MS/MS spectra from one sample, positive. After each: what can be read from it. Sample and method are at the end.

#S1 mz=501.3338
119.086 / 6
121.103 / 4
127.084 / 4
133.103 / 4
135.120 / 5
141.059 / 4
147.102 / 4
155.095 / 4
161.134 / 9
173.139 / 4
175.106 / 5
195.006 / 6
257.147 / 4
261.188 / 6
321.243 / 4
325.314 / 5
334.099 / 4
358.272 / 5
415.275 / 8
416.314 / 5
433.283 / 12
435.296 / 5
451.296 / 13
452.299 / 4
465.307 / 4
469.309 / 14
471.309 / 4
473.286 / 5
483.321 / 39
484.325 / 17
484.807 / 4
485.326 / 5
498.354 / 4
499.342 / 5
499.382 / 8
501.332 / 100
Best ion formula, uncertain: C29H45N2O5+. This scan alone may not settle the call. (p = 0.74). RT = 8.8 min.
Peak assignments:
119.086: C9H11+
147.102: C7H15O3+
175.106: C7H15N2O3+
257.147: C12H21N2O4+
321.243: C20H33O3+
358.272: C23H36NO2+
415.275: C28H35N2O+
416.314: C26H42NO3+
433.283: C28H37N2O2+
451.296: C28H39N2O3+
465.307: C29H41N2O3+
483.321: C29H43N2O4+
501.332: C29H45N2O5+ (precursor)

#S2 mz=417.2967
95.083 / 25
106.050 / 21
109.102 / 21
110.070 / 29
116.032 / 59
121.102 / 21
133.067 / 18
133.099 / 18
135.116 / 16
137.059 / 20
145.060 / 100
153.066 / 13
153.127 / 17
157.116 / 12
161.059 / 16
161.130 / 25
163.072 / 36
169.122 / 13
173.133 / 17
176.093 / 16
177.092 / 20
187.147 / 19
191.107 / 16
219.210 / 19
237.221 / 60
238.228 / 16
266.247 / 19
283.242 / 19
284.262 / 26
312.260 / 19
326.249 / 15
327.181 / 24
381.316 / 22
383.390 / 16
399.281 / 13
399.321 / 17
Ion C21H41N2O6+, likely [M+H]+ of C21H40N2O6; structure open. This scan alone may not settle the call. (p = 0.81). RT = 8.8 min.
Possible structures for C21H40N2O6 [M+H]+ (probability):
CCCCCCCCCCCCCC(O)CC(=O)NCC(=O)NC(CO)C(=O)O (in silico) (0.12)
CC(C)CCCCCCCCCCC(O)CC(=O)NCC(=O)NC(CO)C(=O)O (in silico) (0.05)
other (0.83)
Peak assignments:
106.050: C3H8NO3+
109.102: C8H13+
135.116: C10H15+
137.059: C8H9O2+
145.060: C5H9N2O3+
153.066: C7H9N2O2+
153.127: C10H17O+
161.059: C10H9O2+
163.072: C5H11N2O4+
169.122: C10H17O2+
173.133: C13H17+
187.147: C14H19+
191.107: C12H15O2+
219.210: C16H27+
237.221: C16H29O+
266.247: C17H32NO+
399.281: C21H39N2O5+

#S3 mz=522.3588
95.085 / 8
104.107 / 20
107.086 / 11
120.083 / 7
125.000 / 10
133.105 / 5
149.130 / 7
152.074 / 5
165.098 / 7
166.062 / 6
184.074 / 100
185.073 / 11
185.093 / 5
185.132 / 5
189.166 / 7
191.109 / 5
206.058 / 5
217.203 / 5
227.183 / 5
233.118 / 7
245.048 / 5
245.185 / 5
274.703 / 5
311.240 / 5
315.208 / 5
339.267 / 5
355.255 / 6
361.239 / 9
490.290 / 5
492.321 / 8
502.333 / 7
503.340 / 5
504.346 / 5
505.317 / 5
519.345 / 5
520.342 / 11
Best ion formula, uncertain: C26H53NO7P+. Class: Glycerophospholipids. (p = 0.52). RT = 8.9 min.
Peak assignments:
95.085: C7H11+
104.107: C5H14NO+
107.086: C8H11+
125.000: C2H6O4P+
166.062: C5H13NO3P+
185.093: C6H18O4P+
185.132: C14H17+
233.118: C14H17O3+
315.208: C17H32O3P+
504.346: C26H51NO6P+

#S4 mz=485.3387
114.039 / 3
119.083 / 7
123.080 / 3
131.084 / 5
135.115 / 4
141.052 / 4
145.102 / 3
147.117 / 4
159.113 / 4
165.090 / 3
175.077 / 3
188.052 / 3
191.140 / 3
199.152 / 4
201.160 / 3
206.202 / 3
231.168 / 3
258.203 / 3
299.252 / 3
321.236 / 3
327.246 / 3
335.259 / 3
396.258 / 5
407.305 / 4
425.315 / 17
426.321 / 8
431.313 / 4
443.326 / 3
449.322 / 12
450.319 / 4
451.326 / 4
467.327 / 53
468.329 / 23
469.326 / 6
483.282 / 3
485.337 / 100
Best ion formula, uncertain: C29H45N2O4+. This scan alone may not settle the call. (p = 0.78). RT = 8.9 min.
Peak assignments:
123.080: C8H11O+
131.084: C10H11+
135.115: C10H15+
145.102: C11H13+
147.117: C11H15+
159.113: C7H15N2O2+
165.090: C10H13O2+
191.140: C8H19N2O3+
201.160: C10H21N2O2+
231.168: C11H23N2O3+
258.203: C14H28NO3+
407.305: C27H39N2O+
425.315: C27H41N2O2+
431.313: C27H43O4+
443.326: C27H43N2O3+
467.327: C29H43N2O3+
485.337: C29H45N2O4+ (precursor)

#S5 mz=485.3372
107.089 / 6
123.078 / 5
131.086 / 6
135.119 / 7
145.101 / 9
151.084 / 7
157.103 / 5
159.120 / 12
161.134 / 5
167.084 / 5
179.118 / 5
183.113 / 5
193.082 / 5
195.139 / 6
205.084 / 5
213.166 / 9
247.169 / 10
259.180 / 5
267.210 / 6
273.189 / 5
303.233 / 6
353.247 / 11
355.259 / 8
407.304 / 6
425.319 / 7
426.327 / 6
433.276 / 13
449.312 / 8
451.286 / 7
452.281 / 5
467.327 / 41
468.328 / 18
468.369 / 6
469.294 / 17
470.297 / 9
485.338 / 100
Best ion formula, uncertain: C29H45N2O4+. This scan alone may not settle the call. RT = 9.0 min

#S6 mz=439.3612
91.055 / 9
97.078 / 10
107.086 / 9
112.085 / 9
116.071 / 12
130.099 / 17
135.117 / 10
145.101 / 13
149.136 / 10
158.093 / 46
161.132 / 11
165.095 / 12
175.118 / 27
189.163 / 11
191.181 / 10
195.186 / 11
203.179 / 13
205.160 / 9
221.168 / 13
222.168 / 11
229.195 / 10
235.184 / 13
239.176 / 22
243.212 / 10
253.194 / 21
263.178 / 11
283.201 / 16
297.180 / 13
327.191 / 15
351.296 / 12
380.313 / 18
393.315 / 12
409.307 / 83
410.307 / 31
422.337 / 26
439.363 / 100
The ion is C24H47N4O3+. This scan alone may not settle the call. (p = 0.91). RT = 9.0 min.
Peak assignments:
91.055: C7H7+
107.086: C8H11+
112.085: C5H10N3+
116.071: C5H10NO2+
135.117: C10H15+
145.101: C11H13+
161.132: C12H17+
175.118: C6H15N4O2+
189.163: C14H21+
195.186: C12H23N2+
203.179: C15H23+
205.160: C14H21O+
229.195: C17H25+
283.201: C15H27N2O3+
351.296: C21H39N2O2+
380.313: C23H42NO3+
422.337: C24H44N3O3+
439.363: C24H47N4O3+ (precursor)

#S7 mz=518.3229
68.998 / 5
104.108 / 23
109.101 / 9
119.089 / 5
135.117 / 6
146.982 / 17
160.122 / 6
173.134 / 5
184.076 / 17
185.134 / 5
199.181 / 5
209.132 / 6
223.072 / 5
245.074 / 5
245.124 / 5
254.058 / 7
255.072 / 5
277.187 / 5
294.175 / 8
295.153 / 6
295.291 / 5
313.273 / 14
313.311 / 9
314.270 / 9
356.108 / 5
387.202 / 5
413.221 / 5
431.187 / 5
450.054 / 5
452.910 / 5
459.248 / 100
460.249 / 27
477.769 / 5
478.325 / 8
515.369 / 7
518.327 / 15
A weak lead: LPC 16:0, C24H50NO7P, [M+Na]+. (p = 0.61). RT = 9.1 min.
Peak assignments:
68.998: C3HO2+
104.108: C5H14NO+
109.101: C8H13+
135.117: C10H15+
184.076: C12H10NO+
209.132: C16H17+
313.273: C19H37O3+
313.311: C20H41O2+
314.270: C18H36NO3+
459.248: C21H41NaO7P+

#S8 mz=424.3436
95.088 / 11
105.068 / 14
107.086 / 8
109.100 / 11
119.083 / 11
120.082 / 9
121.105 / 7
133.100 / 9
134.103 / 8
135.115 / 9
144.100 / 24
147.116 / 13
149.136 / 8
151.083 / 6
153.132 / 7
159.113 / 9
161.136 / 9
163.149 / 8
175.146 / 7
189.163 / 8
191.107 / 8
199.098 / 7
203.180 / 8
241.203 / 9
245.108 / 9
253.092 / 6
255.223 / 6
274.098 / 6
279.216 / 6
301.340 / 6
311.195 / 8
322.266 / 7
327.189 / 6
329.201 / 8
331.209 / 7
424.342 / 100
Best ion formula, uncertain: C25H46NO4+. This scan alone may not settle the call. RT = 9.2 min

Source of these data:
Organisms in the study include: Homo sapiens, Rattus norvegicus
Acquired on: maXis
Preparation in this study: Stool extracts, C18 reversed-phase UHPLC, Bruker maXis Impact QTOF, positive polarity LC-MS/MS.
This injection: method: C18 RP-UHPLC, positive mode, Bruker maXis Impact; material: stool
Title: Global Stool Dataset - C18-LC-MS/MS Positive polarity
